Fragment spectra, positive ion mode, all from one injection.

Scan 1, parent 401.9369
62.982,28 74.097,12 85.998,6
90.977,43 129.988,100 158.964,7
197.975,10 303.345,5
Reads as inorganic or metal-containing ion. Retention 12.7 min.

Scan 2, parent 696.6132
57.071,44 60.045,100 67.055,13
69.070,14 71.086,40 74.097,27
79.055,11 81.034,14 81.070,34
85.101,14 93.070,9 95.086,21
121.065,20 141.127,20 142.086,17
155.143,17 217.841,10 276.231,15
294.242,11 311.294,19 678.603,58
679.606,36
Ion formula probably C42H82NO6+. Retention 12.7 min.

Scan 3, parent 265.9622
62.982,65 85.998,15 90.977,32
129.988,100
Reads as inorganic or metal-containing ion. Retention 12.7 min.

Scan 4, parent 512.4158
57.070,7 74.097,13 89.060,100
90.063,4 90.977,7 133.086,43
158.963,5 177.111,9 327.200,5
[M+NH4]+ of C26H54O8; a weak lead is Dodecylheptaglycol, CCCCCCCCCCCCOCCOCCOCCOCCOCCOCCOCCO or something close to it. Likely class: Organooxygen compounds. Retention 12.7 min.
Possible structures for C26H54O8 [M+NH4]+ (probability): Dodecylheptaglycol, CCCCCCCCCCCCOCCOCCOCCOCCOCCOCCOCCO (0.58); something else (0.42)

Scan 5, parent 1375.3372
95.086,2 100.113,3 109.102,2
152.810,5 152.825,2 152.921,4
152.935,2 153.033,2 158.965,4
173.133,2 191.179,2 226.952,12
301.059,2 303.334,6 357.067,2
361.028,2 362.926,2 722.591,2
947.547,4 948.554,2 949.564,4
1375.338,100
By mass alone: 173.133 C13H17+, 100.113 C6H14N+, 95.086 C7H11+. No confident formula. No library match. Retention 12.7 min.

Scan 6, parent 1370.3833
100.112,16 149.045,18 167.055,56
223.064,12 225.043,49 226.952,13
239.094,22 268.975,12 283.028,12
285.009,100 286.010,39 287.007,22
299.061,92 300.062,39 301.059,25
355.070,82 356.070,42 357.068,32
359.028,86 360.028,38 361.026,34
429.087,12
Reads as siloxane background ion. Retention 12.7 min.

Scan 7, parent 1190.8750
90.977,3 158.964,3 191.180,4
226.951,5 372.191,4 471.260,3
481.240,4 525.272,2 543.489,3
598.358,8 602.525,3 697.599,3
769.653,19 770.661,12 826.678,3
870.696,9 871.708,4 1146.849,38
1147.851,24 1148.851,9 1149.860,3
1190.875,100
No confident formula. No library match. Retention 12.7 min.

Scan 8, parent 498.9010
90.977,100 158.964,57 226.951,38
Probably not a sample metabolite as such: salt cluster ion, C7H3O10F6Na6+. Retention 12.7 min.

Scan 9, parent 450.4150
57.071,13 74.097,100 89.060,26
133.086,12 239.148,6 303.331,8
Ion formula probably C25H56NO5+. Retention 12.7 min.

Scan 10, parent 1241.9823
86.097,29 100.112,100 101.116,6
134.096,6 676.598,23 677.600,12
By mass alone: 134.096 C9H12N+, 100.112 C6H14N+, 86.097 C5H12N+. Often a marker: 86.097 (leucine or isoleucine immonium); isomers are possible. No confident formula. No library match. Retention 12.7 min.

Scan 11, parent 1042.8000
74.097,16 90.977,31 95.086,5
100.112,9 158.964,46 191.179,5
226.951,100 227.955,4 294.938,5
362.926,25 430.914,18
Probably not a sample metabolite as such: salt cluster ion, C15H11O26F6Na14+. Retention 12.7 min.

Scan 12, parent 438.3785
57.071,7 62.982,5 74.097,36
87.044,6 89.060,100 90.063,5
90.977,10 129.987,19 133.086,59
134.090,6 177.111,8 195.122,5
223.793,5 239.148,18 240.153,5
By mass alone: 133.086 C6H13O3+, 89.060 C4H9O2+, 74.097 C4H12N+. Often a marker: 133.086 (polyethylene glycol unit), 89.060 (polyethylene glycol unit); isomers are possible. No confident formula. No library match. Retention 12.7 min.

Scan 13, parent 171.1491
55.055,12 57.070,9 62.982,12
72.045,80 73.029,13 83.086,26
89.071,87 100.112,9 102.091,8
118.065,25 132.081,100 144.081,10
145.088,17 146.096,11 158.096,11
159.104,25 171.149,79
C9H19N2O+; most likely C9H18N2O as [M+H]+. No structure assigned. Retention 12.7 min.

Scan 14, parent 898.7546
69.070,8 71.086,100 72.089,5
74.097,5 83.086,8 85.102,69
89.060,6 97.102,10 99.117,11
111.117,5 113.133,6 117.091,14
By mass alone: 117.091 C6H13O2+, 85.102 C6H13+, 71.086 C5H11+. No confident formula. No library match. Retention 12.7 min.

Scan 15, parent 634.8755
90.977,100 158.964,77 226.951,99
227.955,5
Reads as inorganic or metal-containing ion. Retention 12.7 min.

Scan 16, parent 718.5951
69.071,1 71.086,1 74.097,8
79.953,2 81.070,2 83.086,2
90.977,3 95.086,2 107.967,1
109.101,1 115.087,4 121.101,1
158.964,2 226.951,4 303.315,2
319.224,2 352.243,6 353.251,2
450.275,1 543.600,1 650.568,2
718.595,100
Ion formula probably C42H81NNaO6+. This ion alone may not settle the call. Retention 12.7 min.

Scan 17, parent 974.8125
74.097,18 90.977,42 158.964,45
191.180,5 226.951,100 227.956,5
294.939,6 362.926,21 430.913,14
Probably not a sample metabolite as such: salt cluster ion, C14H10O24F6Na13+. Retention 12.7 min.

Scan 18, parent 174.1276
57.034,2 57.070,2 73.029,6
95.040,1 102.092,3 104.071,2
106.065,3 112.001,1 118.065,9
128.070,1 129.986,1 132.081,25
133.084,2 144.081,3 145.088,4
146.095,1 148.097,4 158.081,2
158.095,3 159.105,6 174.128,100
Losses from the precursor: C3H6 to 132.081, C4H8 to 118.065, C5H8 to 106.065. C12H16N+; most likely C12H15N as [M+H]+. No structure assigned. This scan alone may not settle the call. Retention 12.7 min.
Possible structures for C12H15N [M+H]+ (probability): 2,2,4-Trimethyl-1,2-dihydroquinoline, CC1=CC(C)(C)Nc2ccccc21 (0.26); something else (0.74)

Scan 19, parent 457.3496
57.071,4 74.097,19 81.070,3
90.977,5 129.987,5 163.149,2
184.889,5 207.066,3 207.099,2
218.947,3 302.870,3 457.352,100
By mass alone: 81.070 C6H9+, 74.097 C4H12N+. No confident formula. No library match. Retention 12.7 min.

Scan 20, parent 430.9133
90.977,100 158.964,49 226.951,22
Probably not a sample metabolite as such: salt cluster ion, C6H6O12Na7+. Retention 12.7 min.

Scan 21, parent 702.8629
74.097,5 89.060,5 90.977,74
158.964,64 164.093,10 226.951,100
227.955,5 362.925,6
By mass alone: 164.093 C7H10N5+, 89.060 C4H9O2+. No confident formula. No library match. Retention 12.7 min.

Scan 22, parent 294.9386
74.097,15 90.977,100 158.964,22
Reads as inorganic or metal-containing ion. Retention 12.7 min.

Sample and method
MS platform: Q Exactive HF
Study design: Non-targeted LC-MS/MS profiling of the soil metabolome from a forest, sampled. The runs are soil samples with blanks and pooled QC; no treatment groups are defined.
Run type: blank
Project: Tuebingen Forest Soil Meta-Metabolome
Tags: Soil, Meta-Metabolome
